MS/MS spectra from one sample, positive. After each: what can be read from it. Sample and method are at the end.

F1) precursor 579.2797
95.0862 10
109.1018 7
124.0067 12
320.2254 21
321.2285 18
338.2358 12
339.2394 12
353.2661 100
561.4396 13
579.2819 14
Tentatively the lipid SQMG 16:0 (C25H48O11S, [M+Na]+). This ion alone may not settle the call. Estimated probability 0.55. It comes off at 609 s.
Fragment ions: 95.0862 C7H11+; 109.1018 C8H13+; 321.2285 C16H33O6+; 339.2394 C16H35O7+; 353.2661 C19H38NaO4+; 579.2819 C25H48NaO11S+ (precursor)

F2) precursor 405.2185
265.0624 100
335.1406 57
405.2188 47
C23H34O4P+; most likely C23H33O4P as [M+H]+. No structure assigned. Class: Organic phosphoric acids and derivatives. Estimated probability 0.80. It comes off at 666 s.
Candidates for C23H33O4P [M+H]+, with the chance of each: CCC(C)(C)c1ccc(OP(=O)(OC)Oc2ccc(C(C)(C)CC)cc2)cc1 (in silico), p=0.18; not listed, p=0.82
Fragment ions: 265.0624 C13H14O4P+; 335.1406 C18H24O4P+; 405.2188 C23H34O4P+ (precursor)

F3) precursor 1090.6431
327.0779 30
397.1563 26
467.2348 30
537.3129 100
Best ion formula, uncertain: C66H94NO8P2+. This ion alone may not settle the call. Some main peaks are unassigned, so the spectrum may be mixed. It comes off at 736 s.

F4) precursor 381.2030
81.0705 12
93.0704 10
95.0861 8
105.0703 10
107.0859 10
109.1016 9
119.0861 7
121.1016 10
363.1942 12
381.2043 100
Best ion formula, uncertain: C22H30NaO4+. Estimated probability 0.87. It comes off at 573 s.
Candidates for C22H30O4 [M+Na]+, with the chance of each: Canrenoic acid, CC12CCC(=O)C=C1C=CC1C2CCC2(C)C1CCC2(O)CCC(=O)O, p=0.25; not listed, p=0.75
Fragment ions: 81.0705 C6H9+; 93.0704 C7H9+; 95.0861 C7H11+; 105.0703 C8H9+; 107.0859 C8H11+; 109.1016 C8H13+; 119.0861 C9H11+; 363.1942 C22H28NaO3+; 381.2043 C22H30NaO4+ (precursor)

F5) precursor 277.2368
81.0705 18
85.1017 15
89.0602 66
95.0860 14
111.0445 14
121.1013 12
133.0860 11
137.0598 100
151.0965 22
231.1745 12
C15H33O4+; most likely C15H32O4 as [M+H]+. No structure assigned. Estimated probability 0.99. It comes off at 597 s.
Candidates for C15H32O4 [M+H]+, with the chance of each: 2-[2-(2-nonoxyethoxy)ethoxy]ethanol, CCCCCCCCCOCCOCCOCCO, p=0.44; not listed, p=0.56
Fragment ions: 81.0705 C6H9+; 85.1017 C6H13+; 95.0860 C7H11+; 151.0965 C6H15O4+

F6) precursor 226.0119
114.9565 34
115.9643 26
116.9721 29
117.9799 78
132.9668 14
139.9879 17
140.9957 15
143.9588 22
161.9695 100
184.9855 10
Reads as inorganic or metal-containing ion. Estimated probability 0.80. It comes off at 785 s.

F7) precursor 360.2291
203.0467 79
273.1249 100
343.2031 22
Best ion formula, uncertain: C18H35NO4P+. Class: Organic phosphoric acids and derivatives. Estimated probability 0.68. It comes off at 644 s.
Candidates for C18H31O4P [M+NH4]+, with the chance of each: CCC(C)(C)c1ccc(OP(=O)(OC)OC)c(C(C)(C)CC)c1 (in silico), p=0.18; not listed, p=0.82
Fragment ions: 203.0467 C8H12O4P+; 273.1249 C13H22O4P+; 343.2031 C18H32O4P+

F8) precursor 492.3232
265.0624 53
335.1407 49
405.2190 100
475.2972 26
Best ion formula, uncertain: C28H47NO4P+. This ion alone may not settle the call. Estimated probability 0.82. It comes off at 704 s.
Fragment ions: 265.0624 C13H14O4P+; 335.1407 C18H24O4P+; 405.2190 C23H34O4P+; 475.2972 C28H44O4P+

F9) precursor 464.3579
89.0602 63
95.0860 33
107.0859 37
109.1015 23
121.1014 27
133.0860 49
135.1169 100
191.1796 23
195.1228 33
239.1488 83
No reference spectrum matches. Formula candidates: C24H50NO7+ 0.83. If right, neutral C24H46O7, [M+NH4]+. Assuming C24H50NO7+: fragments: 239.1488 C10H23O6+, 195.1228 C8H19O5+, 191.1796 C14H23+, 135.1169 C10H15+, 109.1015 C8H13+, 107.0859 C8H11+, 95.0860 C7H11+. It comes off at 581 s.

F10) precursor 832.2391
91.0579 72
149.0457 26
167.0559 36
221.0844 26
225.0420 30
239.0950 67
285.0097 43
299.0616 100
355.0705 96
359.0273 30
Reads as siloxane background ion. Estimated probability 0.95. It comes off at 752 s.

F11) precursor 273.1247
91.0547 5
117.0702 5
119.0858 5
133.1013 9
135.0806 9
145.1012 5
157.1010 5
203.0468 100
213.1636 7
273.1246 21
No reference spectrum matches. Formula candidates: C13H22O4P+ 0.11. It comes off at 591 s.

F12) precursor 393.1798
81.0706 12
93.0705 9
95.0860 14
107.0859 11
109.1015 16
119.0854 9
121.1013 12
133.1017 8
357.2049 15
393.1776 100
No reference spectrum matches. No formula scored well. Neutral losses: HCl to 357.2049. Low-mass fragments fit 119.0854 C9H11+, 109.1015 C8H13+, 107.0859 C8H11+, 95.0860 C7H11+, 93.0705 C7H9+, 81.0706 C6H9+. It comes off at 627 s.

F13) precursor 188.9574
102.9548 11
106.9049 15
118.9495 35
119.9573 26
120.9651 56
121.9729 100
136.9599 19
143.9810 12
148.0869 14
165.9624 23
Reads as inorganic or metal-containing ion. Estimated probability 0.80. It comes off at 784 s.

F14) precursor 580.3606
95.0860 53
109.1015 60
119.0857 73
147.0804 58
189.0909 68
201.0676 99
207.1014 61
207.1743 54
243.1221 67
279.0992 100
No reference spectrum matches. No formula scored well. Low-mass fragments fit 119.0857 C9H11+, 109.1015 C8H13+, 95.0860 C7H11+. It comes off at 579 s.

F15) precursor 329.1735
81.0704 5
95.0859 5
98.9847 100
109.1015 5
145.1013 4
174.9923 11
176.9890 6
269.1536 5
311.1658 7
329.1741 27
Best ion formula, uncertain: C20H25O4+. This scan alone may not settle the call. Some main peaks are unassigned, so the spectrum may be mixed. It comes off at 561 s.

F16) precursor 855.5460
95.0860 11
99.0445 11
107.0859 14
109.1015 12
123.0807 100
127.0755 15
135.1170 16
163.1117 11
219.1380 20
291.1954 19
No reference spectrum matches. No formula scored well. Low-mass fragments fit 163.1117 C11H15O+, 135.1170 C10H15+, 127.0755 C7H11O2+, 123.0807 C8H11O+, 109.1015 C8H13+, 107.0859 C8H11+, 99.0445 C5H7O2+, 95.0860 C7H11+. It comes off at 589 s.

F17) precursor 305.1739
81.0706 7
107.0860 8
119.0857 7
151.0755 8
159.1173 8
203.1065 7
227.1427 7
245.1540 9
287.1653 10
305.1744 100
The ion is C18H25O4+. This scan alone may not settle the call. Estimated probability 0.97. It comes off at 560 s.
Fragment ions: 81.0706 C6H9+; 107.0860 C8H11+; 119.0857 C9H11+; 151.0755 C9H11O2+; 159.1173 C12H15+; 203.1065 C13H15O2+; 227.1427 C16H19O+; 245.1540 C16H21O2+; 287.1653 C18H23O3+; 305.1744 C18H25O4+ (precursor)

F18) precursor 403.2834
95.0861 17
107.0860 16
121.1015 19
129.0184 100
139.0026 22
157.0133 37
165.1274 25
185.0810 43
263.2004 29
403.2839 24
Best ion formula, uncertain: C25H39O4+. Estimated probability 0.82. It comes off at 647 s.
Fragment ions: 95.0861 C7H11+; 107.0860 C8H11+; 129.0184 C5H5O4+; 165.1274 C11H17O+; 185.0810 C9H13O4+; 263.2004 C17H27O2+; 403.2839 C25H39O4+ (precursor)

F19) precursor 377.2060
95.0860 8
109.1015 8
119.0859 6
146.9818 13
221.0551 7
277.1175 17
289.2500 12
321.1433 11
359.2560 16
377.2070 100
C16H35NaO6P+; most likely C16H35O6P as [M+Na]+. No structure assigned. This ion alone may not settle the call. Estimated probability 0.81. It comes off at 618 s.
Fragment ions: 95.0860 C7H11+; 109.1015 C8H13+; 119.0859 C9H11+; 146.9818 C2H5NaO4P+; 221.0551 C6H15NaO5P+; 277.1175 C10H23NaO5P+; 321.1433 C12H27NaO6P+; 377.2070 C16H35NaO6P+ (precursor)

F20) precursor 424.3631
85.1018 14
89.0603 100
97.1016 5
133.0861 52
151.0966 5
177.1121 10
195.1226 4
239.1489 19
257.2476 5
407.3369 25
[M+NH4]+ of C22H46O6; probably Laureth-5, CCCCCCCCCCCCOCCOCCOCCOCCOCCO or a near isomer. Class: Organooxygen compounds. Estimated probability 0.82. It comes off at 648 s.
Candidates for C22H46O6 [M+NH4]+, with the chance of each: Laureth-5, CCCCCCCCCCCCOCCOCCOCCOCCOCCO, p=0.82; not listed, p=0.18
Fragment ions: 85.1018 C6H13+; 97.1016 C7H13+; 151.0966 C6H15O4+; 239.1489 C10H23O6+; 407.3369 C22H47O6+

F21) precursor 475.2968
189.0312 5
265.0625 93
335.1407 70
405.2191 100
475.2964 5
Best ion formula, uncertain: C28H44O4P+. Class: Organic phosphoric acids and derivatives. Estimated probability 0.85. It comes off at 703 s.
Fragment ions: 189.0312 C7H10O4P+; 265.0625 C13H14O4P+; 335.1407 C18H24O4P+; 405.2191 C23H34O4P+; 475.2964 C28H44O4P+ (precursor)

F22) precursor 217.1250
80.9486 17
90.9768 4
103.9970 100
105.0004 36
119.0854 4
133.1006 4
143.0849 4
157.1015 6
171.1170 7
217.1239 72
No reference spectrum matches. No formula scored well. It comes off at 561 s.

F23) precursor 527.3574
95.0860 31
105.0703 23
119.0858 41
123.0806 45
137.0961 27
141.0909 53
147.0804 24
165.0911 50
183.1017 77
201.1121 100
Best ion formula, uncertain: C29H51O8+. Estimated probability 0.61. It comes off at 614 s.
Fragment ions: 95.0860 C7H11+; 105.0703 C8H9+; 119.0858 C9H11+; 123.0806 C8H11O+; 137.0961 C9H13O+; 141.0909 C8H13O2+; 147.0804 C10H11O+; 165.0911 C10H13O2+; 183.1017 C10H15O3+; 201.1121 C10H17O4+

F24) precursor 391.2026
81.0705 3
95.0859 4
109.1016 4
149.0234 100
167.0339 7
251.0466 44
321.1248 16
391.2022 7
The ion is C22H32O4P+. It comes off at 612 s.

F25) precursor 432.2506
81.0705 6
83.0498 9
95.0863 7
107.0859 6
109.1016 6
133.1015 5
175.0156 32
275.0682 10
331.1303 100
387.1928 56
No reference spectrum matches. Formula candidates: C21H39NO6P+ 0.36. Neutral losses: C2H7N to 387.1928. Low-mass fragments fit 109.1016 C8H13+, 107.0859 C8H11+, 95.0863 C7H11+, 83.0498 C5H7O+, 81.0705 C6H9+. It comes off at 570 s.

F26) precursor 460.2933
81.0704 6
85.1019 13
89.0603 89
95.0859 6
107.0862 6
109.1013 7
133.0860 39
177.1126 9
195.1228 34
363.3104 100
[M+NH4]+ of C20H42O8S; probably CCCCCCCCCCCCOCCOCCOCCOCCOS(=O)(=O)O or a near isomer. Class: Organic sulfuric acids and derivatives. Estimated probability 0.73. It comes off at 624 s.
Candidates for C20H42O8S [M+NH4]+, with the chance of each: CCCCCCCCCCCCOCCOCCOCCOCCOS(=O)(=O)O, p=0.73; not listed, p=0.27
Fragment ions: 81.0704 C6H9+; 85.1019 C6H13+; 89.0603 C4H9O2+; 95.0859 C7H11+; 107.0862 C8H11+; 109.1013 C8H13+; 177.1126 C8H17O4+; 195.1228 C8H19O5+; 363.3104 C20H43O5+

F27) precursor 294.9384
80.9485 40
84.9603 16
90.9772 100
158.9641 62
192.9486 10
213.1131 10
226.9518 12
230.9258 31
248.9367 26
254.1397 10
Reads as inorganic or metal-containing ion. Estimated probability 0.80. It comes off at 784 s.

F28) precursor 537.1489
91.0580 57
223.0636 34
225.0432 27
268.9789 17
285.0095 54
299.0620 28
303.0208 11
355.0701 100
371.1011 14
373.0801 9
Reads as siloxane background ion. Estimated probability 0.95. It comes off at 666 s.

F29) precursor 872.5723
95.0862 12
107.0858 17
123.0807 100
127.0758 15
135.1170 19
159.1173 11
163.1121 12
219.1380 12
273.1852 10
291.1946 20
Best ion formula, uncertain: C46H82NO14+. Estimated probability 0.65. It comes off at 603 s.
Fragment ions: 95.0862 C7H11+; 107.0858 C8H11+; 123.0807 C8H11O+; 127.0758 C7H11O2+; 135.1170 C10H15+; 159.1173 C12H15+; 163.1121 C11H15O+; 219.1380 C14H19O2+; 273.1852 C18H25O2+

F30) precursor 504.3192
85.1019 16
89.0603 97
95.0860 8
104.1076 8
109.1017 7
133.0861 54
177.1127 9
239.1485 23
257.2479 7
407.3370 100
[M+NH4]+ of C22H46O9S; probably C12-alkyl-5-ethoxy-sulfate, CCCCCCCCCCCCOCCOCCOCCOCCOCCOS(=O)(=O)O or a near isomer. Class: Organic sulfuric acids and derivatives. Estimated probability 0.71. It comes off at 627 s.
Candidates for C22H46O9S [M+NH4]+, with the chance of each: C12-alkyl-5-ethoxy-sulfate, CCCCCCCCCCCCOCCOCCOCCOCCOCCOS(=O)(=O)O, p=0.71; not listed, p=0.29
Fragment ions: 85.1019 C6H13+; 89.0603 C4H9O2+; 95.0860 C7H11+; 109.1017 C8H13+; 177.1127 C8H17O4+; 239.1485 C10H23O6+; 257.2479 C16H33O2+; 407.3370 C22H47O6+

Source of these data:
Source given for the study: environmental samples
MS platform: Q Exactive
Run details: material: seawater dissolved organic matter; method: positive mode; extract: PPL solid-phase extraction
Title: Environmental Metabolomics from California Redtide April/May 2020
